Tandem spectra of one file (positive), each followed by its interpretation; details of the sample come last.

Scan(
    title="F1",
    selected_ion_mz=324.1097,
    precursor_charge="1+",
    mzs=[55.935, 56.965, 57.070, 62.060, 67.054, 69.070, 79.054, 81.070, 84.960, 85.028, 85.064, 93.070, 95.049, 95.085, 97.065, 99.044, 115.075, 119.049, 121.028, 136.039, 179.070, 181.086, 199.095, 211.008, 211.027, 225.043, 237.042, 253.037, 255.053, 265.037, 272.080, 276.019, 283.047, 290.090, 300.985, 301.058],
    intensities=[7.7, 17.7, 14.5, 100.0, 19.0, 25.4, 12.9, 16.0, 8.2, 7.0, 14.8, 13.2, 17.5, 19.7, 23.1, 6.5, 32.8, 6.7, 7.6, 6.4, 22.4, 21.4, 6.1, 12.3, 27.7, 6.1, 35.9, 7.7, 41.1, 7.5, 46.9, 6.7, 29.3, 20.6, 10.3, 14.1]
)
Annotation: Candidate ion formulas, none certain: C12H22NO7S+ 0.58. Assuming C12H22NO7S+: assigned ions: 272.080 C8H18NO7S+, 265.037 C9H13O7S+, 255.053 C8H15O7S+, 253.037 C8H13O7S+, 237.042 C8H13O6S+, 225.043 C7H13O6S+, 211.027 C6H11O6S+, 199.095 C10H15O4+, 181.086 C10H13O3+, 179.070 C10H11O3+, 136.039 C7H6NO2+, 121.028 C7H5O2+, 119.049 C8H7O+, 115.075 C6H11O2+, 99.044 C5H7O2+, 97.065 C6H9O+, 95.085 C7H11+, 95.049 C6H7O+, 93.070 C7H9+, 85.064 C5H9O+, 85.028 C4H5O2+, 81.070 C6H9+, 79.054 C6H7+, 69.070 C5H9+, 67.054 C5H7+, 62.060 C2H8NO+, 57.070 C4H9+. RT = 74 s

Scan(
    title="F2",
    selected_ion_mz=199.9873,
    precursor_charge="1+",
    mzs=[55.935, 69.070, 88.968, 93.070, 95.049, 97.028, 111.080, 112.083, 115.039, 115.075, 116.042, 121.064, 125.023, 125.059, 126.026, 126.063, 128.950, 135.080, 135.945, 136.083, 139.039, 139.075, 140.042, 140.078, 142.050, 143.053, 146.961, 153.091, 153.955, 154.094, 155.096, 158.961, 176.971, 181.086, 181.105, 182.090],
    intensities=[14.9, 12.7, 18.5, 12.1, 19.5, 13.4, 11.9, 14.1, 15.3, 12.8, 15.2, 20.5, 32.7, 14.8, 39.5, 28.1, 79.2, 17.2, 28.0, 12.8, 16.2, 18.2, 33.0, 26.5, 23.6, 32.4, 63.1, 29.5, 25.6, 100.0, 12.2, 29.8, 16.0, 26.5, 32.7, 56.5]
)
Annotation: Reads as iron adduct ion (FeC5H8N2O3+). This scan alone may not settle the call. RT = 67 s

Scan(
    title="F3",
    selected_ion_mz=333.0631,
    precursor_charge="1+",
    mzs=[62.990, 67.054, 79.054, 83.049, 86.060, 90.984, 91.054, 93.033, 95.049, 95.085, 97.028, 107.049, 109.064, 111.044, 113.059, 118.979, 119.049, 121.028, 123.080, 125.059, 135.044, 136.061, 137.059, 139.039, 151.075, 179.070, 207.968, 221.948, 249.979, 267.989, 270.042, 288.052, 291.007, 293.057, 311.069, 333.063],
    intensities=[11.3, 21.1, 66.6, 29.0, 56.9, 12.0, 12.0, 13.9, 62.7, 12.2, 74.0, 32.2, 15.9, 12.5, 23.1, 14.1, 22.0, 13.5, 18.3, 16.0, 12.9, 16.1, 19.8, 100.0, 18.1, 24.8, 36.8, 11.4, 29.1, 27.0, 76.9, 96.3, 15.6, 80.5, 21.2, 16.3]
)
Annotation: Small ions: 139.039 C7H7O3+, 125.059 C7H9O2+, 123.080 C8H11O+, 113.059 C6H9O2+, 111.044 C6H7O2+, 109.064 C7H9O+, 107.049 C7H7O+, 97.028 C5H5O2+, 95.085 C7H11+, 95.049 C6H7O+, 93.033 C6H5O+, 91.054 C7H7+, 86.060 C4H8NO+, 83.049 C5H7O+, 79.054 C6H7+, 67.054 C5H7+. RT = 70 s

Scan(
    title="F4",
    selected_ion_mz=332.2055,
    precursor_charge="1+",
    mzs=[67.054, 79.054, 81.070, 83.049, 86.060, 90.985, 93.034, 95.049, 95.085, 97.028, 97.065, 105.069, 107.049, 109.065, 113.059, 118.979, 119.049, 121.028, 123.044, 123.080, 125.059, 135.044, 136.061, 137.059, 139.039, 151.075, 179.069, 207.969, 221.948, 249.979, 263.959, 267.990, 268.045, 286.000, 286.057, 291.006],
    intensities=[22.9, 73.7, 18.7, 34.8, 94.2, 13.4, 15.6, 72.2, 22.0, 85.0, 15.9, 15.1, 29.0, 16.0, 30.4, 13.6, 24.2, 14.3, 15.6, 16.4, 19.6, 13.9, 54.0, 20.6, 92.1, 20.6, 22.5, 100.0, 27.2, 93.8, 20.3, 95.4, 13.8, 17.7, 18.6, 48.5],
    ion=["C5H7+", "C6H7+", "C6H9+", "C5H7O+", "", "", "C6H5O+", "C6H7O+", "C7H11+", "C5H5O2+", "C6H9O+", "C8H9+", "C7H7O+", "C7H9O+", "C6H9O2+", "", "C8H7O+", "C7H5O2+", "C7H7O2+", "C8H11O+", "C7H9O2+", "C8H7O2+", "", "C8H9O2+", "C7H7O3+", "C9H11O2+", "C10H11O3+", "", "", "", "", "", "", "", "", ""]
)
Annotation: Ion formula probably C16H30NO6+. This scan alone may not settle the call. RT = 68 s

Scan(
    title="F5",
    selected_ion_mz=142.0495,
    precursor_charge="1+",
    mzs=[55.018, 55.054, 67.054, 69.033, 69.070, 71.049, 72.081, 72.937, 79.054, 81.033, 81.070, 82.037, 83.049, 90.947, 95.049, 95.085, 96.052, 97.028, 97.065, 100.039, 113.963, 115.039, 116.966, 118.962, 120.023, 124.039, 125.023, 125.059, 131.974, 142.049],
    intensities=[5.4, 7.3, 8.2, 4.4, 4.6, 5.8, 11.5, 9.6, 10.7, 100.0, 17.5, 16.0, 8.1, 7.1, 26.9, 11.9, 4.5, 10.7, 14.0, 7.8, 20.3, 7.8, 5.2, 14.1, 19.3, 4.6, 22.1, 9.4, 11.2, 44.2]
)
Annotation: Composition C6H8NO3+; not identified further. This scan alone may not settle the call. RT = 70 s

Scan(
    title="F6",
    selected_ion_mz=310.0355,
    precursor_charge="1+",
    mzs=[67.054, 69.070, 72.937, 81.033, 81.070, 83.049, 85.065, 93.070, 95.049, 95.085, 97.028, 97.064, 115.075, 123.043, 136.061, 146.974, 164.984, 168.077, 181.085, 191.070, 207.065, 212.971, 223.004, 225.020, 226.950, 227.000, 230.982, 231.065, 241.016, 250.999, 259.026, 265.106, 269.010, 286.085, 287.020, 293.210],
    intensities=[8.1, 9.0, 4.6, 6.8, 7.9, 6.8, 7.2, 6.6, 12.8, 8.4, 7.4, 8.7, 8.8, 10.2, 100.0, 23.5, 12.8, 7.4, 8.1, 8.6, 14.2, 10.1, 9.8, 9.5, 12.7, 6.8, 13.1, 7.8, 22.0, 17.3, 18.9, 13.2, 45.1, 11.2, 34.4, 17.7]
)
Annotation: Reads as iron adduct ion (FeC12H16NO5+). This scan alone may not settle the call. RT = 73 s

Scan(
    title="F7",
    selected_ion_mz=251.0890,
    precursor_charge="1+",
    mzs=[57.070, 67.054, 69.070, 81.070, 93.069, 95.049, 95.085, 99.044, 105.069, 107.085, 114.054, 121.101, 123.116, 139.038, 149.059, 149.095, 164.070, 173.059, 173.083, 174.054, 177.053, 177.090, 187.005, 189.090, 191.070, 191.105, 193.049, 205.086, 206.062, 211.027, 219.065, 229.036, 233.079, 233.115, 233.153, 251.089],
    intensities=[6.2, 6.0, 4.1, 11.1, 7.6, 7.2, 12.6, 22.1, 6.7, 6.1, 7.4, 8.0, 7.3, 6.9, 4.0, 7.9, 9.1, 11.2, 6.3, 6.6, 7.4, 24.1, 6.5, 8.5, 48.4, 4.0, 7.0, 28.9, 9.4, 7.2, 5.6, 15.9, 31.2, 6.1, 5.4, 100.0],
    ion=["C4H9+", "C5H7+", "C5H9+", "C6H9+", "C7H9+", "C6H7O+", "C7H11+", "C5H7O2+", "C8H9+", "C8H11+", "", "C9H13+", "C9H15+", "C7H7O3+", "C9H9O2+", "C10H13O+", "", "C11H9O2+ (H7NaO3 lost)", "", "", "C10H9O3+ (CH7NaO2 lost)", "C11H13O2+ (H3NaO3 lost)", "", "", "C11H11O3+ (H5NaO2 lost)", "", "", "", "", "", "", "", "", "", "", "C11H16NaO5+ (precursor)"]
)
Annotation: Ion formula probably C11H16NaO5+. This ion alone may not settle the call. RT = 74 s

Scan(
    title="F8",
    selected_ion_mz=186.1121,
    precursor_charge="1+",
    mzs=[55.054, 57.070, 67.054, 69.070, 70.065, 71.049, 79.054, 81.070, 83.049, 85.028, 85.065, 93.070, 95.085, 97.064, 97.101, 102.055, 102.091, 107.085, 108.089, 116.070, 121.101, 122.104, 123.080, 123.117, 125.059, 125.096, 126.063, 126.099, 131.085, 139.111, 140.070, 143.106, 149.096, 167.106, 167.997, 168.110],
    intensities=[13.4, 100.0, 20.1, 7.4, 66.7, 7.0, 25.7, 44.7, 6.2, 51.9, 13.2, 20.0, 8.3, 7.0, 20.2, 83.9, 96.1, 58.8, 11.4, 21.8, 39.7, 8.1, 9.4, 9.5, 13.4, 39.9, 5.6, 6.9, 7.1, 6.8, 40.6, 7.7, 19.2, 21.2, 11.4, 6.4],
    ion=["C4H7+", "C4H9+", "C5H7+", "C5H9+", "C4H8N+", "C4H7O+", "C6H7+", "C6H9+", "C5H7O+", "C4H5O2+", "C5H9O+", "C7H9+ (C2H7NO3 lost)", "C7H11+ (C2H5NO3 lost)", "C6H9O+ (C3H7NO2 lost)", "C7H13+ (C2H3NO3 lost)", "C4H8NO2+ (C5H8O lost)", "C5H12NO+ (C4H4O2 lost)", "C8H11+ (CH5NO3 lost)", "", "C5H10NO2+ (C4H6O lost)", "", "", "C8H11O+ (CH5NO2 lost)", "", "C7H9O2+ (C2H7NO lost)", "C8H13O+ (CH3NO2 lost)", "", "", "", "", "C7H10NO2+ (C2H6O lost)", "C8H15O2+ (HNCO lost)", "", "", "", ""]
)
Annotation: C9H16NO3+; most likely C9H15NO3 as [M+H]+. No structure assigned. RT = 69 s

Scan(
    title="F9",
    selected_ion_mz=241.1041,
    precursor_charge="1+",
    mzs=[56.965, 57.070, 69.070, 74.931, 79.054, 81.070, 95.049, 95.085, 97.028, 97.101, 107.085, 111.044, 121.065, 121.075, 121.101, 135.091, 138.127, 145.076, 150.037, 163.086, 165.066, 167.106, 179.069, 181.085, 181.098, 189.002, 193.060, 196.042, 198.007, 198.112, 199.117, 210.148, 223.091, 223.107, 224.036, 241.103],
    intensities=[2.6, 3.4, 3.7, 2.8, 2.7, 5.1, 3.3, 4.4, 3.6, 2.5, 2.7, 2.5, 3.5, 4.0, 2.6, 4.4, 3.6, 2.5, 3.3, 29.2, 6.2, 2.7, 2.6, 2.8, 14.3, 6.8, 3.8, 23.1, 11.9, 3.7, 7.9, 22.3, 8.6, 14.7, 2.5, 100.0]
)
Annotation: Composition C10H18NaO5+; not identified further. This scan alone may not settle the call. Some main peaks are unassigned, so the spectrum may be mixed. RT = 72 s

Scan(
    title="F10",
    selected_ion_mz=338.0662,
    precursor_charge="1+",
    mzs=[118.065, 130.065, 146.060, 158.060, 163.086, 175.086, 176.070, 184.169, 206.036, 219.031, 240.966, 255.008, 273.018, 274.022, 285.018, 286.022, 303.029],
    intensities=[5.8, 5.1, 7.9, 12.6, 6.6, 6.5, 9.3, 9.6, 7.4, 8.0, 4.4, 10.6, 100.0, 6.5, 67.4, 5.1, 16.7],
    ion=["C8H8N+", "C9H8N+", "C9H8NO+", "C10H8NO+", "C9H11N2O+", "C10H11N2O+", "C10H10NO2+", "", "C11H9ClNO+", "C11H8ClN2O+", "", "C11H9Cl2N2O+ (CH9NO3 lost)", "C11H11Cl2N2O2+ (CH7NO2 lost)", "", "C12H11Cl2N2O2+ (2 H2O + NH3 lost)", "", "C12H13Cl2N2O3+ (H2O + NH3 lost)"]
)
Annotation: C12H18Cl2N3O4+; most likely C12H14Cl2N2O4 as [M+NH4]+. No structure assigned. RT = 69 s.
Structure candidates for C12H14Cl2N2O4 [M+NH4]+, most likely first: 0.18 NC(=O)c1ccc(C(O)C(CO)NC(=O)C(Cl)Cl)cc1 | 0.12 O=CNc1ccc(C(O)C(CO)NC(=O)C(Cl)Cl)cc1 (in silico) | 0.70 other

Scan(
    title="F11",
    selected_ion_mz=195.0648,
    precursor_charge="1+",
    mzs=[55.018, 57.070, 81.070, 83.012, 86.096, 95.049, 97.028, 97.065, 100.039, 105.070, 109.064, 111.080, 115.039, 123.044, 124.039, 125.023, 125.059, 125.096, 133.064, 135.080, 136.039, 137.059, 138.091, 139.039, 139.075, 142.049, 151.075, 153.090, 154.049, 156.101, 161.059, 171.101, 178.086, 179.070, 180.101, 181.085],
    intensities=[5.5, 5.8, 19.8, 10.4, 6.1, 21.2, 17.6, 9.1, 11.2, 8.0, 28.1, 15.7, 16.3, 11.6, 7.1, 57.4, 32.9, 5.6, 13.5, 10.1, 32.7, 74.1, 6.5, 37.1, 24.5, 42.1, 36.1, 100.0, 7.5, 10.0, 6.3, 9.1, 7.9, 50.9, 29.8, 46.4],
    ion=["C3H3O+", "", "C6H9+", "C4H3O2+", "", "C6H7O+", "C5H5O2+ (C5H6O2 lost)", "C6H9O+ (C4H2O3 lost)", "", "C8H9+ (C2H2O4 lost)", "C7H9O+ (C3H2O3 lost)", "C7H11O+ (C3O3 lost)", "C5H7O3+ (C5H4O lost)", "C7H7O2+ (C3H4O2 lost)", "", "C6H5O3+ (C4H6O lost)", "C7H9O2+ (C3H2O2 lost)", "", "C9H9O+ (CH2O3 lost)", "", "", "C8H9O2+ (C2H2O2 lost)", "", "C7H7O3+ (C3H4O lost)", "C8H11O2+ (C2O2 lost)", "", "C9H11O2+ (CO2 lost)", "", "", "", "", "", "", "", "", ""]
)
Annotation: C10H11O4+; most likely C10H10O4 as [M+H]+. No structure assigned. RT = 68 s

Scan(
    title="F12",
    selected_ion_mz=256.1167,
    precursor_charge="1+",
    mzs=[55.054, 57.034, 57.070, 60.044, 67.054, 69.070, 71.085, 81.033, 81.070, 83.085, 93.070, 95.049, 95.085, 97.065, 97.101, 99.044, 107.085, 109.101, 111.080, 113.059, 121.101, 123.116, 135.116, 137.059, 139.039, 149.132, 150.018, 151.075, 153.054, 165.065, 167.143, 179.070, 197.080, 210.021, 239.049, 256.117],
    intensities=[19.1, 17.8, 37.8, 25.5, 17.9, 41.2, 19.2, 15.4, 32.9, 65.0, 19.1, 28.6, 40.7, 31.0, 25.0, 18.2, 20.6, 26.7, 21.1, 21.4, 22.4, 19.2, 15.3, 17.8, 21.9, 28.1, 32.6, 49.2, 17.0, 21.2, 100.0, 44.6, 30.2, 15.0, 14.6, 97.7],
    ion=["C4H7+", "C3H5O+", "C4H9+", "C2H6NO+", "C5H7+", "C5H9+", "C5H11+", "C5H5O+", "C6H9+", "C6H11+", "C7H9+", "C6H7O+", "C7H11+", "C6H9O+", "C7H13+", "C5H7O2+", "C8H11+", "C8H13+", "C7H11O+", "C6H9O2+", "C9H13+", "C9H15+", "C10H15+", "C8H9O2+", "C7H7O3+", "C11H17+", "", "C9H11O2+", "C8H9O3+", "", "", "C10H11O3+ (C2H7NO2 lost)", "C10H13O4+ (C2H5NO lost)", "", "", "C12H18NO5+ (precursor)"]
)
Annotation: Ion formula probably C12H18NO5+. This scan alone may not settle the call. RT = 75 s.
Structure candidates, most likely first: 0.07 Rubrobramide, CC(C)CC12NC(=O)C3(O)C(=O)CC(C)(OC13)O2 as [M+H]+ | 0.03 CC(=O)OC(C)C1C=CC2OC(=O)C=CC2O1 as [M+NH4]+ (in silico) | 0.90 other

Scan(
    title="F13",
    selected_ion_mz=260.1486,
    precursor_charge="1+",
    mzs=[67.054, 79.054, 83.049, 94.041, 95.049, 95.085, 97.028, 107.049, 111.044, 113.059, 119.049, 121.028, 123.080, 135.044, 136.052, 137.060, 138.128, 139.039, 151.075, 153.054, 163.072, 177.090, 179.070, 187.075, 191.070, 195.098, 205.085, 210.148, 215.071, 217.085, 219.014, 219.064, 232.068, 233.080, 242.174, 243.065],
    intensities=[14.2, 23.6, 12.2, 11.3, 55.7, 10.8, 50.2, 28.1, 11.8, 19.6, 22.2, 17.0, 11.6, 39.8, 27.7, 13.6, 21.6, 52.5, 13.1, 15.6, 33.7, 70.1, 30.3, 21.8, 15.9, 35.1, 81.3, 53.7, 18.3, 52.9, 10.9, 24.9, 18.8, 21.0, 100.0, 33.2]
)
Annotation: Small ions: 138.128 C9H16N+, 123.080 C8H11O+, 113.059 C6H9O2+, 111.044 C6H7O2+, 97.028 C5H5O2+, 95.085 C7H11+, 95.049 C6H7O+, 83.049 C5H7O+, 79.054 C6H7+, 67.054 C5H7+. RT = 72 s

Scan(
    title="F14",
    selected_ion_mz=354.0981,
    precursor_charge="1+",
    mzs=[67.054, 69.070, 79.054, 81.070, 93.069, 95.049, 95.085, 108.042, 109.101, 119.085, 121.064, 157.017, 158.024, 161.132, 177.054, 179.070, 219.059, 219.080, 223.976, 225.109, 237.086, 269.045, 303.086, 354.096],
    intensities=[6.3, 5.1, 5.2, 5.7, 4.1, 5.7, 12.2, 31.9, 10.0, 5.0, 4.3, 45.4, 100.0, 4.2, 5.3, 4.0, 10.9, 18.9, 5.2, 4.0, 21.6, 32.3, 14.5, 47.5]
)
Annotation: Small ions: 109.101 C8H13+, 95.085 C7H11+, 95.049 C6H7O+, 81.070 C6H9+, 79.054 C6H7+, 69.070 C5H9+, 67.054 C5H7+. RT = 69 s

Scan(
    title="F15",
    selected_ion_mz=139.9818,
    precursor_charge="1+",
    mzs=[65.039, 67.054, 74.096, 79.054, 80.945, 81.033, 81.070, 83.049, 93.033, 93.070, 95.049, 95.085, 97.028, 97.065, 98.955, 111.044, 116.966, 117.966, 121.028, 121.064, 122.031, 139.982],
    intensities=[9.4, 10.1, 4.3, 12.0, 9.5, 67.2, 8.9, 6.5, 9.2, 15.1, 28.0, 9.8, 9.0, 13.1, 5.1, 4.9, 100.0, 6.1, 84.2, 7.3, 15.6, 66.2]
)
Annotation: Unassigned. RT = 75 s

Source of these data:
Organism or sample type: Alternaria
Instrument: Q Exactive
Run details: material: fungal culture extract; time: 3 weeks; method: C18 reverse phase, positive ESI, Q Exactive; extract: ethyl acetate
Title: Chemical and Genetic Fungal Diversity
MassIVE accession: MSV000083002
